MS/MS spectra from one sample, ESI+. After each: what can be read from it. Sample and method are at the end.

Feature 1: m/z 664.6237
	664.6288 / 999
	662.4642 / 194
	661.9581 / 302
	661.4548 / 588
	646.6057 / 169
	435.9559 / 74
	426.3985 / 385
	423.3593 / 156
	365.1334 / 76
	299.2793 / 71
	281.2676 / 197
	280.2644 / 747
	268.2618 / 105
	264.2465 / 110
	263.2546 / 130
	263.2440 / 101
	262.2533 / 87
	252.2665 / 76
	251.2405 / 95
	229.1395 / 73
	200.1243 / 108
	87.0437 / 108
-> Fragments with one fitting formula: 87.0437 C4H7O2+. Elutes at 516 s.

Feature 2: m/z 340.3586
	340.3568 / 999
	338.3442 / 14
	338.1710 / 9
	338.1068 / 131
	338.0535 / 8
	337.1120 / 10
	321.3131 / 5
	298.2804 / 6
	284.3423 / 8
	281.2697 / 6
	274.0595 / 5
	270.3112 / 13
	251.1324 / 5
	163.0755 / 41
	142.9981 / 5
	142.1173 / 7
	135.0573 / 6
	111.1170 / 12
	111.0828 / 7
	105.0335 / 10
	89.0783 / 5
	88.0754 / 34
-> Ion formula probably C22H46NO+. Elutes at 512 s.

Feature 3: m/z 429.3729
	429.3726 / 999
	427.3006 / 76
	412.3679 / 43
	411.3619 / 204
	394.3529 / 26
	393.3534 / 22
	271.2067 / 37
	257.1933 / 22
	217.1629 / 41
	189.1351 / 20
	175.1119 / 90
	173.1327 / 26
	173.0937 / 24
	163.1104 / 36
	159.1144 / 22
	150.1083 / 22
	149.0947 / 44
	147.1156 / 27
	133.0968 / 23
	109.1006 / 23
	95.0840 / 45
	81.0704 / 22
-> Composition C29H49O2+; not identified further. Elutes at 508 s.

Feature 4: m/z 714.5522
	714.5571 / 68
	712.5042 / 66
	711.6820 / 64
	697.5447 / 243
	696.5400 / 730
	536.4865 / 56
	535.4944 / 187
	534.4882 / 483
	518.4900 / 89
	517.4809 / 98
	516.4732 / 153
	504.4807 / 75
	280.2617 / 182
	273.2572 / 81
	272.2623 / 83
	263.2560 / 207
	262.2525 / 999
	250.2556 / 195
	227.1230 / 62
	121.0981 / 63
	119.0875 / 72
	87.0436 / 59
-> Tentatively the lipid HexCer 34:2;O3 (C40H75NO9, [M+H]+). Estimated probability 0.59. Elutes at 509 s.
Peak formulas, by exact mass: 87.0436 C4H7O2+ | 262.2525 C18H32N+ | 273.2572 C20H33+ | 280.2617 C18H34NO+ | 517.4809 C31H65O5+ | 518.4900 C34H64NO2+ | 534.4882 C34H64NO3+ | 696.5400 C40H74NO8+ (H2O lost) | 714.5571 C40H76NO9+ precursor

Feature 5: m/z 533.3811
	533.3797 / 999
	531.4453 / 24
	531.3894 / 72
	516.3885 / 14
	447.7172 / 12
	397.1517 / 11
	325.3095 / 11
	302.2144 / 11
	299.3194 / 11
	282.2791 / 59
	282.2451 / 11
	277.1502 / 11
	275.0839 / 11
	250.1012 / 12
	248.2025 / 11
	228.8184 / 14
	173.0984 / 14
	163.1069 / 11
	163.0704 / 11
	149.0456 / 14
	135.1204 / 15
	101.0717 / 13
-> Fragments with one fitting formula: 163.1069 C6H15N2O3+, 101.0717 C4H9N2O+. Elutes at 512 s.

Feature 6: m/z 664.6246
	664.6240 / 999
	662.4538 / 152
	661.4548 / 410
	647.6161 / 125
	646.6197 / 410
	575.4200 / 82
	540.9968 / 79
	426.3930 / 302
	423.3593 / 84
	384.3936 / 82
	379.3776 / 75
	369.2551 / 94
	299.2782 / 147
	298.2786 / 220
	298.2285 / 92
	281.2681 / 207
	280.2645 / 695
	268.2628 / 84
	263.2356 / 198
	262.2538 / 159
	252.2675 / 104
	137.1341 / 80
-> Ion C42H82NO4+, likely [M+H]+ of C42H81NO4; structure open. Elutes at 517 s.

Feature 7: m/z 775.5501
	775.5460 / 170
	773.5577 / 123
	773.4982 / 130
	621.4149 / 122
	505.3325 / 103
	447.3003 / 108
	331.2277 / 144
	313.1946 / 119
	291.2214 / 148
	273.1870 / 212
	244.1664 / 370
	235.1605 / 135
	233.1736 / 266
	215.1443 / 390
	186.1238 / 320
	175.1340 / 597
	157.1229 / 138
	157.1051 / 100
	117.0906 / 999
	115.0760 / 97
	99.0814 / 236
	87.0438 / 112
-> Fragments with one fitting formula: 157.1229 C9H17O2+, 115.0760 C6H11O2+, 87.0438 C4H7O2+. Elutes at 513 s.

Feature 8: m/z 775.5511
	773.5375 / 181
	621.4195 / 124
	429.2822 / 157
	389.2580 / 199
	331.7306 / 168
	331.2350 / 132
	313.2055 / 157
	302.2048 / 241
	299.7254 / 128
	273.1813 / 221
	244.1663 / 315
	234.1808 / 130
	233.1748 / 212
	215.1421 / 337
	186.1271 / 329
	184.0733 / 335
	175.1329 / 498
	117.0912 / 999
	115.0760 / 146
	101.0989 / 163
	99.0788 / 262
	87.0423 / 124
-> Fragments with one fitting formula: 117.0912 C6H13O2+, 115.0760 C6H11O2+. Elutes at 512 s.

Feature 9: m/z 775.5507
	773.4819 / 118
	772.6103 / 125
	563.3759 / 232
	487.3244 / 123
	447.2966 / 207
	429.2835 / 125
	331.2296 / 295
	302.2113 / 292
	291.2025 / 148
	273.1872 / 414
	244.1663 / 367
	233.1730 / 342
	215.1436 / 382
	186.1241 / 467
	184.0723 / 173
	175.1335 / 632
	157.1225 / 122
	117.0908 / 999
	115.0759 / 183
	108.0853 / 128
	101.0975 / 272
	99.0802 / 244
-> Fragments with one fitting formula: 157.1225 C9H17O2+, 115.0759 C6H11O2+. Elutes at 514 s.

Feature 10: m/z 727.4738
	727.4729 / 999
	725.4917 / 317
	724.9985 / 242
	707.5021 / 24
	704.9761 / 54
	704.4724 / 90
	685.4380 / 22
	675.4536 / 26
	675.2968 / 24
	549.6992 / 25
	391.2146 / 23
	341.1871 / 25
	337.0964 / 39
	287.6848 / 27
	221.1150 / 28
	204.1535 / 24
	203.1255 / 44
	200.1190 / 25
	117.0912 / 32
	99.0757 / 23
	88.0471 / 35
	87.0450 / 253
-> Fragments with one fitting formula: 117.0912 C6H13O2+. Elutes at 516 s.

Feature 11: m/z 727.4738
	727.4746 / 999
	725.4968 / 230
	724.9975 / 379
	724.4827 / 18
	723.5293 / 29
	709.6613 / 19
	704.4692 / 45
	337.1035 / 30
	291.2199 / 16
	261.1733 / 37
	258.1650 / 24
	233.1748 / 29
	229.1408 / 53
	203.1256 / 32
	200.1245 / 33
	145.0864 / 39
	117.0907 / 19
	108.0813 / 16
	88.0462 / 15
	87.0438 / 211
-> Fragments with one fitting formula: 145.0864 C7H13O3+, 87.0438 C4H7O2+. Elutes at 514 s.

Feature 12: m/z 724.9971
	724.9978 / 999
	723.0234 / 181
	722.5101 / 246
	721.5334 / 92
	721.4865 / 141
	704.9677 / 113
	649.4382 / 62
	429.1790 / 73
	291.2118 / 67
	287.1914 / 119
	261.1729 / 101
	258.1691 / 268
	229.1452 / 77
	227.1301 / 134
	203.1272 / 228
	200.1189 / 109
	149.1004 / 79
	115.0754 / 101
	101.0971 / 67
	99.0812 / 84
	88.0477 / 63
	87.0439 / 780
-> Fragments with one fitting formula: 115.0754 C6H11O2+, 99.0812 C6H11O+, 87.0439 C4H7O2+. Elutes at 515 s.

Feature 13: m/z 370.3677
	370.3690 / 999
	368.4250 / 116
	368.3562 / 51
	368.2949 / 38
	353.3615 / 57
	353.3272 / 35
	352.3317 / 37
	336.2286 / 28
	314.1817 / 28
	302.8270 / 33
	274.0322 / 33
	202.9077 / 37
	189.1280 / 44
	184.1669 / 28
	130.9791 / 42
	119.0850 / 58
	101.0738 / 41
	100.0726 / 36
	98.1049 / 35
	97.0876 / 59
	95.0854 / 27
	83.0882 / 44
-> Ion formula probably C23H48NO2+. Elutes at 519 s.

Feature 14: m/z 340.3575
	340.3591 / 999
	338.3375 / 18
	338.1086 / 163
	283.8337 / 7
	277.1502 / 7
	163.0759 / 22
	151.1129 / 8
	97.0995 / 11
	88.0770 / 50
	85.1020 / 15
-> Ion formula probably C22H46NO+. This scan alone may not settle the call. Elutes at 514 s.

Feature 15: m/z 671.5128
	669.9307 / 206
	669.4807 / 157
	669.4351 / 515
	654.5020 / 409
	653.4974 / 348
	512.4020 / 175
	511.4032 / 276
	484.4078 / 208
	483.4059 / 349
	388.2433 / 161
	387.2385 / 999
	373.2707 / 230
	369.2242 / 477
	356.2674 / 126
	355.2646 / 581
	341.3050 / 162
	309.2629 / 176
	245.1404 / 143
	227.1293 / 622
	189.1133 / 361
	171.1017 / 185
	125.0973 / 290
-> Fragments with one fitting formula: 171.1017 C9H15O3+. Elutes at 517 s.

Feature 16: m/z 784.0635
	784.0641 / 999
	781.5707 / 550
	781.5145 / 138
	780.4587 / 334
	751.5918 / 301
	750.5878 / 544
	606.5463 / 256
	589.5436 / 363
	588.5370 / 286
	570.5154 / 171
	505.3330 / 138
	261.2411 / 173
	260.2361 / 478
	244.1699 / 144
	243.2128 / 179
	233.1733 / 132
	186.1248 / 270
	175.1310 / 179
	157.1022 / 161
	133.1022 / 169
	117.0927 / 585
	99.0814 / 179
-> Not annotated. Elutes at 511 s.

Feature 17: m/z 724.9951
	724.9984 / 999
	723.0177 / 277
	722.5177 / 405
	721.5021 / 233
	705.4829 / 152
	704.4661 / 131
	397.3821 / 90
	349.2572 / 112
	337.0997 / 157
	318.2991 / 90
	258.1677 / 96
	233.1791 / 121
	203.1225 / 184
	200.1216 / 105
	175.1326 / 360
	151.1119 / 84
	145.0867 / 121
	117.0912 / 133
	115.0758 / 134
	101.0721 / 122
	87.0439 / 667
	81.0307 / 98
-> Fragments with one fitting formula: 151.1119 C10H15O+, 117.0912 C6H13O2+, 115.0758 C6H11O2+, 87.0439 C4H7O2+. Elutes at 514 s.

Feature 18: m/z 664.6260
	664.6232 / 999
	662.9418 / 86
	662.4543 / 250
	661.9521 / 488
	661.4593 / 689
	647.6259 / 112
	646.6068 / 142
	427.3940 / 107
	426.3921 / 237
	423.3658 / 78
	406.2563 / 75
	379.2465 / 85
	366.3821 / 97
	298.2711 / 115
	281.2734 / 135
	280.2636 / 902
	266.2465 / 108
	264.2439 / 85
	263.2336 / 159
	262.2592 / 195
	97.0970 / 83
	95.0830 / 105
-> Ion formula probably C42H82NO4+. Elutes at 515 s.

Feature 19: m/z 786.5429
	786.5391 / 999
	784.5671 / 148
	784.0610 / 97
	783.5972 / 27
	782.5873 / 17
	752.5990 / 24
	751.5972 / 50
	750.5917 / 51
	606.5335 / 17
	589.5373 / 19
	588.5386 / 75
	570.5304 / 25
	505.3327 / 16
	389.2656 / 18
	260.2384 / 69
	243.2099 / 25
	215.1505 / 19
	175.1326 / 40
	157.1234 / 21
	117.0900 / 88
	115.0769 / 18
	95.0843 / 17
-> Ion formula probably C46H77NO7P+. This scan alone may not settle the call. Elutes at 511 s.

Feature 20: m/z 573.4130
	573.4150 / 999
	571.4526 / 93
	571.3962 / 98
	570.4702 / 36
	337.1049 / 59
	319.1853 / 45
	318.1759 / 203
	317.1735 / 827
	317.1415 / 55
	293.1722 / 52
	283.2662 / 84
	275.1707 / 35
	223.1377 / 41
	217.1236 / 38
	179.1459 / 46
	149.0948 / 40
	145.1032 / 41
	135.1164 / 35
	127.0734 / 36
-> Ion formula probably C35H57O6+. This scan alone may not settle the call. Estimated probability 0.81. Elutes at 518 s.
Peak formulas, by exact mass: 135.1164 C10H15+ | 317.1735 C19H25O4+ | 573.4150 C35H57O6+ precursor

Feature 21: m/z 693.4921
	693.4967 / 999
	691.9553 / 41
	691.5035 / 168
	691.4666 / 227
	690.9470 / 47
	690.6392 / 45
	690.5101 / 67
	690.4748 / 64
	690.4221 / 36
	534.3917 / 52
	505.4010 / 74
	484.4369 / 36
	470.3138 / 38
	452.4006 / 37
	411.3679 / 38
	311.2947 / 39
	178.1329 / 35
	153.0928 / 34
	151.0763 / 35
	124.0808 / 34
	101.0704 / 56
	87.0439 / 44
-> Fragments with one fitting formula: 101.0704 C4H9N2O+, 87.0439 C4H7O2+. Elutes at 518 s.

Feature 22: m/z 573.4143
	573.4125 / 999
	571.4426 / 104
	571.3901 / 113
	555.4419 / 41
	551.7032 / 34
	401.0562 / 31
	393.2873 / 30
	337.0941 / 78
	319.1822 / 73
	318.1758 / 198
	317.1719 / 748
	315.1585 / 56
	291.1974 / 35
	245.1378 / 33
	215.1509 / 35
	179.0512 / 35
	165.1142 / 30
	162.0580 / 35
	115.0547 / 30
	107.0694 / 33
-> Ion formula probably C35H57O6+. This scan alone may not settle the call. Elutes at 519 s.

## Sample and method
Sample origin: Homo sapiens
Mass spectrometer: maXis
Preparation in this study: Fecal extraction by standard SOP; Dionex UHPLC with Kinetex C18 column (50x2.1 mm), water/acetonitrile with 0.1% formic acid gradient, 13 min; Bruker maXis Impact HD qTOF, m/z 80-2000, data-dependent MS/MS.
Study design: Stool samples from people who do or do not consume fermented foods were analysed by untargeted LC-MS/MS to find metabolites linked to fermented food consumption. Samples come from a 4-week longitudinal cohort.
Material: feces
Study: Danone fermentation study
